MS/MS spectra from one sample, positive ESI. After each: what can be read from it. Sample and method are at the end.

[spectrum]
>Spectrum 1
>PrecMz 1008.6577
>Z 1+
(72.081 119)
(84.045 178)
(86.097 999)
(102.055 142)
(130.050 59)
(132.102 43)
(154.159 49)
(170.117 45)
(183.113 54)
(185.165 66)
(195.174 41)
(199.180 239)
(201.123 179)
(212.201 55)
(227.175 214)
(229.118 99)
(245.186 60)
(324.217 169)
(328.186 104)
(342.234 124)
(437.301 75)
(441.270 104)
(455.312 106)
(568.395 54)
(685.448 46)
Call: Likely formula C51H89N7O13 ([M+H]+, ion C51H90N7O13+). Confidence 0.99. Retention 746 s.
Structure candidates for C51H89N7O13 [M+H]+, most likely first: Surfactin A, CC(C)CCCCCCCC1CC(=O)NC(CCC(=O)O)C(=O)NC(CC(C)C)C(=O)NC(CC(C)C)C(=O)NC(C(C)C)C(=O)NC(CC(=O)O)C(=O)NC(CC(C)C)C(=O)NC(CC(C)C)C(=O)O1 30% | CCC(C)CCCCCCC1CC(=O)NC(CCC(=O)O)C(=O)NC(CC(C)C)C(=O)NC(CC(C)C)C(=O)NC(C(C)C)C(=O)NC(CC(=O)O)C(=O)NC(CC(C)C)C(=O)NC(C(C)CC)C(=O)O1 16% | CCC(C)CCCCCCC1CC(=O)NC(CCC(=O)O)C(=O)NC(CC(C)C)C(=O)NC(CC(C)C)C(=O)NC(C(C)C)C(=O)NC(CC(=O)O)C(=O)NC(CC(C)C)C(=O)NC(CC(C)C)C(=O)O1 16% | CCC(C)C1NC(=O)C(CC(C)C)NC(=O)C(CC(=O)O)NC(=O)C(C(C)C)NC(=O)C(CC(C)C)NC(=O)C(CC(C)C)NC(=O)C(CCC(=O)O)NC(=O)CC(CCCCCCCC(C)C)OC1=O 13% | something else 25%
Peak assignments: 685.448 C32H65N2O13+ | 455.312 C24H43N2O6+ | 441.270 C20H41O10+ | 437.301 C24H41N2O5+ | 324.217 C18H30NO4+ | 245.186 C12H25N2O3+ | 229.118 C10H17N2O4+ | 227.175 C12H23N2O2+ | 212.201 C13H26NO+ | 201.123 C9H17N2O3+ | 199.180 C11H23N2O+ | 195.174 C13H23O+ | 185.165 C10H21N2O+ | 183.113 C9H15N2O2+ | 170.117 C9H16NO2+ | 154.159 C10H20N+ | 132.102 C6H14NO2+ | 130.050 C5H8NO3+ | 102.055 C4H8NO2+ | 86.097 C5H12N+ | 84.045 C4H6NO+ | 72.081 C4H10N+

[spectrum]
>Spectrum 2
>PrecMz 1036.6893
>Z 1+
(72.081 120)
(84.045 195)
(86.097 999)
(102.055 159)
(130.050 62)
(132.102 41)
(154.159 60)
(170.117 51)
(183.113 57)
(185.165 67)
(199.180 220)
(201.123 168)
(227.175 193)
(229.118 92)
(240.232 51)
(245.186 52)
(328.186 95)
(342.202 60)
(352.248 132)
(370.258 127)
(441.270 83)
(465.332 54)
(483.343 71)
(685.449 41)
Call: Likely formula C53H93N7O13 ([M+H]+, ion C53H94N7O13+). Confidence 1.00. Retention 767 s.
Structure candidates for C53H93N7O13 [M+H]+, most likely first: Surfactin C, CC(C)CCCCCCCCCC1CC(O)=NC(CCC(=O)O)C(O)=NC(CC(C)C)C(O)=NC(CC(C)C)C(O)=NC(C(C)C)C(O)=NC(CC(=O)O)C(O)=NC(CC(C)C)C(O)=NC(CC(C)C)C(=O)O1 30% | CCCCCCCCCCCCC1CC(=O)NC(CCC(=O)O)C(=O)NC(CC(C)C)C(=O)NC(CC(C)C)C(=O)NC(C(C)C)C(=O)NC(CC(=O)O)C(=O)NC(CC(C)C)C(=O)NC(CC(C)C)C(=O)O1 15% | CC(C)CCCCCCCCCCC1OC(=O)C(CC(C)C)NC(=O)C(CC(C)C)NC(=O)C(CC(=O)O)NC(=O)C(C(C)C)NC(=O)C(CC(C)C)NC(=O)C(CC(C)C)NC(=O)C(CCC(=O)O)NC1=O 7% | CCC(C)CCCCCCCCC1CC(O)=NC(CCC(=O)O)C(O)=NC(CC(C)C)C(O)=NC(CC(C)C)C(O)=NC(C(C)C)C(O)=NC(CC(=O)O)C(O)=NC(CC(C)C)C(O)=NC(CC(C)C)C(=O)O1 6% | CCC(C)CCCCCCCCC1CC(=O)NC(CCC(=O)O)C(=O)NC(CC(C)C)C(=O)NC(CC(C)C)C(=O)NC(C(C)C)C(=O)NC(CC(=O)O)C(=O)NC(CC(C)C)C(=O)NC(C(C)CC)C(=O)O1 5% | something else 37%
Peak assignments: 245.186 C12H25N2O3+ | 240.232 C15H30NO+ | 229.118 C10H17N2O4+ | 227.175 C12H23N2O2+ | 201.123 C9H17N2O3+ | 199.180 C11H23N2O+ | 185.165 C10H21N2O+ | 183.113 C9H15N2O2+ | 170.117 C9H16NO2+ | 154.159 C10H20N+ | 132.102 C6H14NO2+ | 130.050 C5H8NO3+ | 102.055 C4H8NO2+ | 86.097 C5H12N+ | 84.045 C4H6NO+ | 72.081 C4H10N+

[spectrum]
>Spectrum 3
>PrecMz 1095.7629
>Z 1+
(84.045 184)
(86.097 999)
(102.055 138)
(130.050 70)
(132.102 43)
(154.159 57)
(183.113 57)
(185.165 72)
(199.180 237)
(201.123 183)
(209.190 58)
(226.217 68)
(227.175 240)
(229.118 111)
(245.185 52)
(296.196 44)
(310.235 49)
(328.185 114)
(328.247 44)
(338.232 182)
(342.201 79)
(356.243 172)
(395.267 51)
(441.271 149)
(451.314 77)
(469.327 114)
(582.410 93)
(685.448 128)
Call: Ion formula probably C56H103N8O13+. Confidence 0.69. Retention 759 s.
Peak assignments: 469.327 C25H45N2O6+ | 395.267 C21H31N8+ | 356.243 C19H34NO5+ | 338.232 C19H32NO4+ | 229.118 C10H17N2O4+ | 227.175 C12H23N2O2+ | 226.217 C14H28NO+ | 209.190 C14H25O+ | 201.123 C9H17N2O3+ | 199.180 C11H23N2O+ | 185.165 C10H21N2O+ | 183.113 C9H15N2O2+ | 154.159 C10H20N+ | 132.102 C6H14NO2+ | 130.050 C5H8NO3+ | 102.055 C4H8NO2+ | 86.097 C5H12N+ | 84.045 C4H6NO+

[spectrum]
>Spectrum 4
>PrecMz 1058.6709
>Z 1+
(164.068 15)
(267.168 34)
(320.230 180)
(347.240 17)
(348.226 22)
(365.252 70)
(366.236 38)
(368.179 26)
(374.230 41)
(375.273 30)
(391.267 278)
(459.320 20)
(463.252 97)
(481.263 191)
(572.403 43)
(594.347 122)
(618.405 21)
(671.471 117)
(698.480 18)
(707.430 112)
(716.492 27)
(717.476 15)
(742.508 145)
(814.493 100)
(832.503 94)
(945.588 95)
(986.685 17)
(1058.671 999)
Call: Likely formula C53H93N7O13 ([M+Na]+, ion C53H93N7NaO13+). Class: Peptidomimetics. Confidence 0.99. Retention 766 s.
Structure candidates for C53H93N7O13 [M+Na]+, most likely first: Surfactin C, CC(C)CCCCCCCCCC1CC(O)=NC(CCC(=O)O)C(O)=NC(CC(C)C)C(O)=NC(CC(C)C)C(O)=NC(C(C)C)C(O)=NC(CC(=O)O)C(O)=NC(CC(C)C)C(O)=NC(CC(C)C)C(=O)O1 30% | CC(C)CCCCCCCCCCC1OC(=O)C(CC(C)C)NC(=O)C(CC(C)C)NC(=O)C(CC(=O)O)NC(=O)C(C(C)C)NC(=O)C(CC(C)C)NC(=O)C(CC(C)C)NC(=O)C(CCC(=O)O)NC1=O 10% | CCCCCCCCCCCCC1CC(=O)NC(CCC(=O)O)C(=O)NC(CC(C)C)C(=O)NC(CC(C)C)C(=O)NC(C(C)C)C(=O)NC(CC(=O)O)C(=O)NC(CC(C)C)C(=O)NC(CC(C)C)C(=O)O1 10% | CCC(C)CCCCCCCCC1CC(O)=NC(CCC(=O)O)C(O)=NC(CC(C)C)C(O)=NC(CC(C)C)C(O)=NC(C(C)C)C(O)=NC(CC(=O)O)C(O)=NC(CC(C)C)C(O)=NC(CC(C)C)C(=O)O1 6% | CCC(C)CCCCCCCCC1CC(=O)NC(CCC(=O)O)C(=O)NC(CC(C)C)C(=O)NC(CC(C)C)C(=O)NC(C(C)C)C(=O)NC(CC(=O)O)C(=O)NC(CC(C)C)C(=O)NC(C(C)CC)C(=O)O1 6% | something else 38%
Peak assignments: 1058.671 precursor | 945.588 C47H82N6NaO12+ | 375.273 C19H36N4NaO2+ | 366.236 C14H32N5O6+ | 347.240 C14H31N6O4+

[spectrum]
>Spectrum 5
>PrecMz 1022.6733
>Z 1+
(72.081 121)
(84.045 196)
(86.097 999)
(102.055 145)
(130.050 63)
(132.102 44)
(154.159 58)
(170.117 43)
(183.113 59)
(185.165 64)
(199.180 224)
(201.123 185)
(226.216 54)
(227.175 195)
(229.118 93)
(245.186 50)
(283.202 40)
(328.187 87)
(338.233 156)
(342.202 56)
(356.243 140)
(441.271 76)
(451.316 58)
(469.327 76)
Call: Likely formula C52H91N7O13 ([M+H]+, ion C52H92N7O13+). Confidence 1.00. Retention 755 s.
Structure candidates for C52H91N7O13 [M+H]+, most likely first: Surfactin B, CC(C)CCCCCCCCC1CC(=O)NC(CCC(=O)O)C(=O)NC(CC(C)C)C(=O)NC(CC(C)C)C(=O)NC(C(C)C)C(=O)NC(CC(=O)O)C(=O)NC(CC(C)C)C(=O)NC(CC(C)C)C(=O)O1 30% | CCC(C)CCCCCCCC1CC(=O)NC(CCC(=O)O)C(=O)NC(CC(C)C)C(=O)NC(CC(C)C)C(=O)NC(C(C)C)C(=O)NC(CC(=O)O)C(=O)NC(CC(C)C)C(=O)NC(CC(C)C)C(=O)O1 17% | CCC(C)C1NC(=O)C(CC(C)C)NC(=O)C(CC(=O)O)NC(=O)C(C(C)C)NC(=O)C(CC(C)C)NC(=O)C(CC(C)C)NC(=O)C(CCC(=O)O)NC(=O)CC(CCCCCCCCC(C)C)OC1=O 16% | Surfactin, CCCCCCCCCCCC1CC(=O)NC(CCC(=O)O)C(=O)NC(CC(C)C)C(=O)NC(CC(C)C)C(=O)NC(C(C)C)C(=O)NC(CC(=O)O)C(=O)NC(CC(C)C)C(=O)NC(CC(C)C)C(=O)O1 9% | something else 28%
Peak assignments: 469.327 C25H45N2O6+ | 356.243 C19H34NO5+ | 338.233 C19H32NO4+ | 328.187 C15H26N3O5+ | 283.202 C15H27N2O3+ | 245.186 C12H25N2O3+ | 229.118 C10H17N2O4+ | 227.175 C12H23N2O2+ | 226.216 C14H28NO+ | 201.123 C9H17N2O3+ | 199.180 C11H23N2O+ | 185.165 C10H21N2O+ | 183.113 C9H15N2O2+ | 170.117 C9H16NO2+ | 154.159 C10H20N+ | 132.102 C6H14NO2+ | 130.050 C5H8NO3+ | 102.055 C4H8NO2+ | 86.097 C5H12N+ | 84.045 C4H6NO+ | 72.081 C4H10N+

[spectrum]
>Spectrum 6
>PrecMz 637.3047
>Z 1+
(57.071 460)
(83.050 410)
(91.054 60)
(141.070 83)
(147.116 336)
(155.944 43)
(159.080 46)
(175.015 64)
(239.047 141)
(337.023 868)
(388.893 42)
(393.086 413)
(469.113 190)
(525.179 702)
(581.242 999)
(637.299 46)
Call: Tentatively CC(C)(C)c1ccc(OP2(=O)OCC3(CO2)COP(=O)(Oc2ccc(C(C)(C)C)cc2C(C)(C)C)OC3)c(C(C)(C)C)c1 (C33H50O8P2, [M+H]+). Confidence 0.65. Retention 750 s.
Structure candidates for C33H50O8P2 [M+H]+, most likely first: CC(C)(C)c1ccc(OP2(=O)OCC3(CO2)COP(=O)(Oc2ccc(C(C)(C)C)cc2C(C)(C)C)OC3)c(C(C)(C)C)c1 65% | something else 35%
Peak assignments: 637.299 precursor | 581.242 C29H43O8P2+ (C4H8 lost) | 393.086 C15H23O8P2+ | 239.047 C11H12O4P+ | 175.015 C6H8O4P+ | 147.116 C11H15+ | 141.070 C11H9+ | 91.054 C7H7+ | 83.050 C5H7O+ | 57.071 C4H9+

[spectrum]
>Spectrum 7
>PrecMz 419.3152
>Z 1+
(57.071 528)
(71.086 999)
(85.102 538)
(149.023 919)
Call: Formula candidates: C26H43O4+, score 0.84. Top candidate: [M+H]+ of C26H42O4. If C26H43O4+: peaks explained: 149.023 C8H5O3+, 85.102 C6H13+, 71.086 C5H11+, 57.071 C4H9+. Retention 779 s.

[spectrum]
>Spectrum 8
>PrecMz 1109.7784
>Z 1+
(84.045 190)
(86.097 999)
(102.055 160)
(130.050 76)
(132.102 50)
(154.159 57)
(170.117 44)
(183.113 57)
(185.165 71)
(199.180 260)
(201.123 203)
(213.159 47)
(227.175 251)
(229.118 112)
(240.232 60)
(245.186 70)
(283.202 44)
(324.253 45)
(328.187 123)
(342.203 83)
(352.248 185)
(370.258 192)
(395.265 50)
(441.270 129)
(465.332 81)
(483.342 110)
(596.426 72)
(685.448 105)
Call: Likely formula C57H101N7O13 ([M+NH4]+, ion C57H105N8O13+). Confidence 0.89. Retention 766 s.
Peak assignments: 465.332 C26H45N2O5+ | 370.258 C20H36NO5+ | 328.187 C15H26N3O5+ | 324.253 C19H34NO3+ | 283.202 C15H27N2O3+ | 245.186 C12H25N2O3+ | 240.232 C15H30NO+ | 229.118 C10H17N2O4+ | 227.175 C12H23N2O2+ | 213.159 C11H21N2O2+ | 201.123 C9H17N2O3+ | 199.180 C11H23N2O+ | 185.165 C10H21N2O+ | 183.113 C9H15N2O2+ | 170.117 C9H16NO2+ | 154.159 C10H20N+ | 132.102 C6H14NO2+ | 130.050 C5H8NO3+ | 102.055 C4H8NO2+ | 86.097 C5H12N+ | 84.045 C4H6NO+

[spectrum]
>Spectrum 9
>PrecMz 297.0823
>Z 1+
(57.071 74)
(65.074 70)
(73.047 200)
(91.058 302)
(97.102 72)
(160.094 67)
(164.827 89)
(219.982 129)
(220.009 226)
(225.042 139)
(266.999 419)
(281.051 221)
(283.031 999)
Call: Likely iron adduct ion: FeC10H25O4S+. Confidence 0.68. Retention 738 s.

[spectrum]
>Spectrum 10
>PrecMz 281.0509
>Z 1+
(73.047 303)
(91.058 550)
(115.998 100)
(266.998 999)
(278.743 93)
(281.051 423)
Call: Reads as siloxane background ion. Confidence 0.95. Retention 745 s.

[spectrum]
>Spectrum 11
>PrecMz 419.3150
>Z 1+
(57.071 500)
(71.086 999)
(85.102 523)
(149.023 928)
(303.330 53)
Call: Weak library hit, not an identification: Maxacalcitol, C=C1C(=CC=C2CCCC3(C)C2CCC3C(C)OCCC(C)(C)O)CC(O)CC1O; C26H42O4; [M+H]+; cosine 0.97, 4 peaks. Formula candidates: C26H43O4+, score 0.80. Top candidate: [M+H]+ of C26H42O4. If C26H43O4+: peaks explained: 149.023 C8H5O3+, 85.102 C6H13+, 71.086 C5H11+, 57.071 C4H9+. Retention 750 s.

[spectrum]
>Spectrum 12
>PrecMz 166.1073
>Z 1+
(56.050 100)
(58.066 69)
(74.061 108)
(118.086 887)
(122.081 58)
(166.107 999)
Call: The ion is C6H16NO4+. This scan alone may not settle the call. Confidence 0.98. Retention 762 s.
Peak assignments: 166.107 precursor | 122.081 C4H12NO3+ (C2H4O lost) | 118.086 C5H12NO2+ (CH4O2 lost) | 74.061 C3H8NO+ (C3H8O3 lost) | 58.066 C3H8N+ | 56.050 C3H6N+

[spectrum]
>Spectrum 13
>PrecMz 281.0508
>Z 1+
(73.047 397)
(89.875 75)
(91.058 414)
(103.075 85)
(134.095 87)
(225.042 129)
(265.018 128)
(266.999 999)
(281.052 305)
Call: Reads as siloxane background ion. Confidence 0.95. Retention 775 s.

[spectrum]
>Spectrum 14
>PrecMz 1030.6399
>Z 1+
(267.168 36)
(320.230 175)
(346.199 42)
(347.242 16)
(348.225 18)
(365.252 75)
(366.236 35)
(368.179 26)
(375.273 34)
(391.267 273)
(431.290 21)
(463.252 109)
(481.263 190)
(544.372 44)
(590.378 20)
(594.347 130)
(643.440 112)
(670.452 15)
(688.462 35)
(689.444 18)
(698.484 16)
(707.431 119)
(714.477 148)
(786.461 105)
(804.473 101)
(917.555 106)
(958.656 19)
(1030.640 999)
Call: Likely formula C51H89N7O13 ([M+Na]+, ion C51H89N7NaO13+). Confidence 0.96. Retention 743 s.
Structure candidates for C51H89N7O13 [M+Na]+, most likely first: CCC(C)C1NC(=O)C(CC(C)C)NC(=O)C(CC(=O)O)NC(=O)C(C(C)C)NC(=O)C(CC(C)C)NC(=O)C(CC(C)C)NC(=O)C(CCC(=O)O)NC(=O)CC(CCCCCCCC(C)C)OC1=O 9% | Surfactin A, CC(C)CCCCCCCC1CC(=O)NC(CCC(=O)O)C(=O)NC(CC(C)C)C(=O)NC(CC(C)C)C(=O)NC(C(C)C)C(=O)NC(CC(=O)O)C(=O)NC(CC(C)C)C(=O)NC(CC(C)C)C(=O)O1 9% | Gageostatin C, CCC(C)CC(C)CCCC=CC(=O)NC(CCC(=O)O)C(=O)NC(CC(C)C)C(=O)NC(CC(C)C)C(=O)NC(C(=O)NC(CC(=O)O)C(=O)NC(CC(C)C)C(=O)NC(CC(C)C)C(=O)O)C(C)C 6% | CCC(C)CCCCCCC1CC(=O)NC(CCC(=O)O)C(=O)NC(CC(C)C)C(=O)NC(CC(C)C)C(=O)NC(C(C)C)C(=O)NC(CC(=O)O)C(=O)NC(CC(C)C)C(=O)NC(C(C)CC)C(=O)O1 6% | CCC(C)CCCCCCC1CC(=O)NC(CCC(=O)O)C(=O)NC(CC(C)C)C(=O)NC(CC(C)C)C(=O)NC(C(C)C)C(=O)NC(CC(=O)O)C(=O)NC(CC(C)C)C(=O)NC(CC(C)C)C(=O)O1 5% | something else 65%
Peak assignments: 1030.640 precursor | 958.656 C49H89N7NaO10+ (C2O3 lost) | 375.273 C19H36N4NaO2+ | 348.225 C14H30N5O5+ | 347.242 C17H32N4NaO2+

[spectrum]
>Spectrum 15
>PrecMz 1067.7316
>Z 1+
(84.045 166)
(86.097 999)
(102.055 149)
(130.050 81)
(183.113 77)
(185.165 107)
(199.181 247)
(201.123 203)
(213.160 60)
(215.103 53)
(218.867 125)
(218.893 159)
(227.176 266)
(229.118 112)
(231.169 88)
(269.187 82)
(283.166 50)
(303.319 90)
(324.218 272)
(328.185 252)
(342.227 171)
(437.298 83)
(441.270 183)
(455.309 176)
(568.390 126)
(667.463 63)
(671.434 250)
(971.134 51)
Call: [M+NH4]+ of C54H95N7O13; a weak lead is CCC(C)CCCCCCCCCC1CC(=O)NC(CC(=O)O)C(=O)NC(CC(C)C)C(=O)NC(CC(C)C)C(=O)NC(C(C)C)C(=O)NC(CCC(=O)O)C(=O)NC(CC(C)C)C(=O)NC(CC(C)C)C(=O)O1 or something close to it. Class: Peptidomimetics. Confidence 0.52. Retention 748 s.
Peak assignments: 342.227 C16H30N4O4+• | 324.218 C18H30NO4+ | 283.166 C14H23N2O4+ | 269.187 C14H25N2O3+ | 229.118 C10H17N2O4+ | 227.176 C12H23N2O2+ | 215.103 C9H15N2O4+ | 213.160 C11H21N2O2+ | 201.123 C9H17N2O3+ | 199.181 C11H23N2O+ | 185.165 C10H21N2O+ | 183.113 C9H15N2O2+ | 130.050 C5H8NO3+ | 102.055 C4H8NO2+ | 86.097 C5H12N+ | 84.045 C4H6NO+

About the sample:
Sample origin: Bacillus subtilis
Mass spectrometer: Q Exactive HF
Treatment: monoculture
Method: native metabolomics, Q Exactive HF
Dataset: 20220712- Native metabolomics
